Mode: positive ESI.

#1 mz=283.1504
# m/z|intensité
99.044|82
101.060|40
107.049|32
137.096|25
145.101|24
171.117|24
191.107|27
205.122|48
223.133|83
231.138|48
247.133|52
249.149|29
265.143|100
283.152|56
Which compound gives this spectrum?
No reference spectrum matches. Formula: undetermined. Low-mass fragments fit 171.117 C13H15+, 145.101 C11H13+. RT 2.5 min.

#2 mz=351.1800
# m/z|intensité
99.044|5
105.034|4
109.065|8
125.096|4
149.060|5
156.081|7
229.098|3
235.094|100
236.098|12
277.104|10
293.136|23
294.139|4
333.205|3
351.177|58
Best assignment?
Ion C17H28NaO6+, likely [M+Na]+ of C17H28O6; structure open. Confidence 0.87. RT 2.5 min.
Peak formulas, by exact mass: 99.044 C5H7O2+; 109.065 C7H9O+; 149.060 C9H9O2+; 235.094 C11H16NaO4+ (loss of C6H12O2); 277.104 C13H18NaO5+ (loss of C4H10O); 293.136 C14H22NaO5+ (loss of C3H6O); 351.177 precursor

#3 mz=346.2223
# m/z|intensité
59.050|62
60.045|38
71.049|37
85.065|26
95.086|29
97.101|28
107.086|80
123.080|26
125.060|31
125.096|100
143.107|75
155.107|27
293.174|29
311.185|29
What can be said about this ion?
Ion formula probably C17H32NO6+. Confidence 0.88. RT 2.5 min.
Peak formulas, by exact mass: 59.050 C3H7O+; 71.049 C4H7O+; 85.065 C5H9O+; 95.086 C7H11+; 97.101 C7H13+; 107.086 C8H11+; 123.080 C8H11O+; 125.060 C7H9O2+; 125.096 C8H13O+; 143.107 C8H15O2+; 155.107 C9H15O2+ (loss of C8H17NO4); 293.174 C17H25O4+ (loss of 2 H2O + NH3); 311.185 C17H27O5+ (loss of H2O + NH3)

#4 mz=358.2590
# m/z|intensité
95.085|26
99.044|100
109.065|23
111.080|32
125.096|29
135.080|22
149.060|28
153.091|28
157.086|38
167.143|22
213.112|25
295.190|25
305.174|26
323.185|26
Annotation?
Ion formula probably C19H36NO5+. A better scan would help confirm this. Confidence 0.78. RT 2.5 min.
Peak formulas, by exact mass: 95.085 C7H11+; 99.044 C5H7O2+; 109.065 C7H9O+; 111.080 C7H11O+; 125.096 C8H13O+; 135.080 C9H11O+; 149.060 C9H9O2+; 153.091 C9H13O2+; 157.086 C8H13O3+; 167.143 C11H19O+ (loss of C8H17NO4); 213.112 C11H17O4+ (loss of C8H19NO); 295.190 C17H27O4+ (loss of C2H9NO)

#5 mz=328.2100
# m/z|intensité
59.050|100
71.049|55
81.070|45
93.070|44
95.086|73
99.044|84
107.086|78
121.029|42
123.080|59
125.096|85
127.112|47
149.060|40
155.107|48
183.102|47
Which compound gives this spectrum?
Ion formula probably C17H30NO5+. A better scan would help confirm this. Confidence 0.72. RT 2.5 min.
Peak formulas, by exact mass: 59.050 C3H7O+; 71.049 C4H7O+; 81.070 C6H9+; 93.070 C7H9+; 95.086 C7H11+; 99.044 C5H7O2+; 107.086 C8H11+; 121.029 C7H5O2+; 123.080 C8H11O+; 125.096 C8H13O+; 127.112 C8H15O+; 149.060 C9H9O2+ (loss of C8H21NO3); 155.107 C9H15O2+ (loss of C8H15NO3); 183.102 C10H15O3+ (loss of C7H15NO2)

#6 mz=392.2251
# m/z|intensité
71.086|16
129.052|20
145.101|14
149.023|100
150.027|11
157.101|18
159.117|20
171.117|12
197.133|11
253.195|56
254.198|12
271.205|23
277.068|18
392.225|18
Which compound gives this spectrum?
Ion formula probably C22H34NO3S+. Confidence 0.81. RT 2.6 min.
Peak formulas, by exact mass: 71.086 C5H11+; 145.101 C11H13+; 149.023 C8H5O3+; 157.101 C12H13+; 159.117 C12H15+; 171.117 C13H15+; 197.133 C15H17+ (loss of C7H17NO3S); 253.195 C19H25+ (loss of C3H9NO3S); 271.205 C19H27O+ (loss of C3H7NO2S); 392.225 precursor

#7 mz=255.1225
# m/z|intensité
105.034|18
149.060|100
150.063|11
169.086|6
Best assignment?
[M+H]+ of C13H18O5, probably 2-[2-(2-hydroxyethoxy)ethoxy]ethyl benzoate, O=C(OCCOCCOCCO)c1ccccc1. Confidence 0.79. RT 2.6 min.
Structure candidates for C13H18O5 [M+H]+, most likely first: 79% 2-[2-(2-hydroxyethoxy)ethoxy]ethyl benzoate, O=C(OCCOCCOCCO)c1ccccc1; 21% not listed
Peak formulas, by exact mass: 105.034 C7H5O+ benzoyl; 149.060 C9H9O2+ (piece *CCOC(=O)c1ccccc1); 169.086 C9H13O3+ (loss of C4H6O2)

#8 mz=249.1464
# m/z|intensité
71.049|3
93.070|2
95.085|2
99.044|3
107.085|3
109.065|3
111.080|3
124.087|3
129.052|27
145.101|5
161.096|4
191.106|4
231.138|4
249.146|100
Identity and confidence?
Ion C13H22NaO3+, likely [M+Na]+ of C13H22O3; structure open. A better scan would help confirm this. Confidence 0.72. RT 2.6 min.
Peak formulas, by exact mass: 71.049 C4H7O+ (loss of C9H15NaO2); 93.070 C7H9+ (loss of C6H13NaO3); 95.085 C7H11+ (loss of C6H11NaO3); 99.044 C5H7O2+ (loss of C8H15NaO); 107.085 C8H11+ (loss of C5H11NaO3); 109.065 C7H9O+ (loss of C6H13NaO2); 111.080 C7H11O+ (loss of C6H11NaO2); 129.052 C4H10NaO3+ (loss of C9H12); 145.101 C11H13+ (loss of C2H9NaO3); 161.096 C11H13O+ (loss of C2H9NaO2); 249.146 precursor

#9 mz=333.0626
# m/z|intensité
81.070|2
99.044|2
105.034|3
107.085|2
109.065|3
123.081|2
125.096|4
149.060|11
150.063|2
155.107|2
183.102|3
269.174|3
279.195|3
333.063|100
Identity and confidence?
Likely Sulfadimethoxine, COc1cc(NS(=O)(=O)c2ccc(N)cc2)nc(OC)n1 or a close isomer (C12H14N4O4S, [M+Na]+). Another ion of the same compound would help confirm this. Confidence 0.75. RT 2.6 min.
Peak formulas, by exact mass: 81.070 C6H9+; 99.044 C5H7O2+; 105.034 C7H5O+; 107.085 C8H11+; 109.065 C7H9O+; 123.081 C8H11O+; 125.096 C8H13O+; 149.060 C9H9O2+ (loss of C3H5N4NaO2S); 183.102 C11H14NNa+•; 333.063 precursor

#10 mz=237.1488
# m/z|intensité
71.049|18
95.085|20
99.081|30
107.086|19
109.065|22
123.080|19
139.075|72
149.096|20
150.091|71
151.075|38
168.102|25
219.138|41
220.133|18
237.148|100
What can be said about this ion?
Ion C14H21O3+, likely [M+H]+ of C14H20O3; structure open. Confidence 0.86. RT 2.6 min.
Peak formulas, by exact mass: 71.049 C4H7O+ (loss of C10H14O2); 95.085 C7H11+ (loss of C7H10O3); 99.081 C6H11O+ (loss of C8H10O2); 107.086 C8H11+ (loss of C6H10O3); 109.065 C7H9O+ (loss of C7H12O2); 123.080 C8H11O+ (loss of C6H10O2); 139.075 C8H11O2+ (loss of C6H10O); 149.096 C10H13O+ (loss of C4H8O2); 151.075 C9H11O2+ (loss of C5H10O); 219.138 C14H19O2+ (loss of H2O); 237.148 precursor

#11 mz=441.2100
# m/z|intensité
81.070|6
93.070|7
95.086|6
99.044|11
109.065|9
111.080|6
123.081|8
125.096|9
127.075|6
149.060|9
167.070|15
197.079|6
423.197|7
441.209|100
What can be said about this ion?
Ion formula probably C24H34NaO4S+. Another ion of the same compound would help confirm this. Confidence 0.53. RT 2.6 min.
Peak formulas, by exact mass: 81.070 C6H9+; 93.070 C7H9+; 95.086 C7H11+; 99.044 C5H7O2+; 109.065 C7H9O+; 111.080 C7H11O+; 123.081 C8H11O+; 125.096 C8H13O+; 127.075 C7H11O2+; 149.060 C9H9O2+; 167.070 C9H11O3+; 197.079 C8H14NaO4+; 423.197 C24H32NaO3S+ (loss of H2O); 441.209 precursor

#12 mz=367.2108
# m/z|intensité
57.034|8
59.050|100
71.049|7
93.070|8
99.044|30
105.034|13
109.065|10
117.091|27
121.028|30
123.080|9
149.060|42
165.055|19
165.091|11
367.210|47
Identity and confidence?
Ion C20H31O6+, likely [M+H]+ of C20H30O6; structure open. Confidence 0.78. RT 2.6 min.
Peak formulas, by exact mass: 57.034 C3H5O+; 59.050 C3H7O+; 71.049 C4H7O+; 93.070 C7H9+; 99.044 C5H7O2+; 105.034 C7H5O+; 109.065 C7H9O+; 117.091 C6H13O2+; 121.028 C7H5O2+; 123.080 C8H11O+; 149.060 C9H9O2+; 165.055 C9H9O3+; 165.091 C10H13O2+; 367.210 precursor

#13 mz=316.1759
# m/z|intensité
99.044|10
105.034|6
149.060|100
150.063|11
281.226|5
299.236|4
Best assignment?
[M+NH4]+ of C15H22O6, probably 2-[2-[2-(2-hydroxyethoxy)ethoxy]ethoxy]ethyl benzoate, O=C(OCCOCCOCCOCCO)c1ccccc1. Confidence 0.73. RT 2.6 min.
Structure candidates for C15H22O6 [M+NH4]+, most likely first: 73% 2-[2-[2-(2-hydroxyethoxy)ethoxy]ethoxy]ethyl benzoate, O=C(OCCOCCOCCOCCO)c1ccccc1; 27% not listed
Peak formulas, by exact mass: 99.044 C5H7O2+; 105.034 C7H5O+ benzoyl; 149.060 C9H9O2+ (piece *CCOC(=O)c1ccccc1)

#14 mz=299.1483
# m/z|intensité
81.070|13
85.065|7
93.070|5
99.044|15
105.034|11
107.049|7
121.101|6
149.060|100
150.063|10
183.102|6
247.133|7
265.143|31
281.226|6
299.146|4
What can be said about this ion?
Ion C15H23O6+, likely [M+H]+ of C15H22O6; structure open. Confidence 0.88. RT 2.6 min.
Structure candidates for C15H22O6 [M+H]+, most likely first: 49% 2-[2-[2-(2-hydroxyethoxy)ethoxy]ethoxy]ethyl benzoate, O=C(OCCOCCOCCOCCO)c1ccccc1; 4% O=C(c1ccccc1)C(O)COCCOCCOCCO; 47% not listed
Peak formulas, by exact mass: 81.070 C6H9+; 85.065 C5H9O+; 93.070 C7H9+; 99.044 C5H7O2+; 105.034 C7H5O+ (loss of C8H18O5); 107.049 C7H7O+ (loss of C8H16O5); 121.101 C9H13+ (loss of C6H10O6); 149.060 C9H9O2+ (loss of C6H14O4); 183.102 C10H15O3+ (loss of C5H8O3); 299.146 precursor

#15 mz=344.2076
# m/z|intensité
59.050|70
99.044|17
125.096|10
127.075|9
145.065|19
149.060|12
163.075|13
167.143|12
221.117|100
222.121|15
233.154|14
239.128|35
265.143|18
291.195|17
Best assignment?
Ion C17H30NO6+, likely [M+NH4]+ of C17H26O6; structure open. A better scan would help confirm this. Confidence 0.83. RT 2.6 min.
Peak formulas, by exact mass: 59.050 C3H7O+; 99.044 C5H7O2+; 125.096 C8H13O+; 127.075 C7H11O2+; 145.065 C10H9O+ (loss of C7H21NO5); 149.060 C9H9O2+ (loss of C8H21NO4); 163.075 C10H11O2+ (loss of C7H19NO4); 167.143 C11H19O+ (loss of C6H11NO5); 233.154 C15H21O2+ (loss of C2H9NO4); 239.128 C13H19O4+ (loss of C4H11NO2); 265.143 C15H21O4+ (loss of C2H9NO2)

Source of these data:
Sample origin: Homo sapiens
Acquired on: Q Exactive
Sample metadata: material: feces; time: day 3; extract: ethanol-water (9:1); method: C18 reverse phase, positive ESI, Q Exactive
Accession: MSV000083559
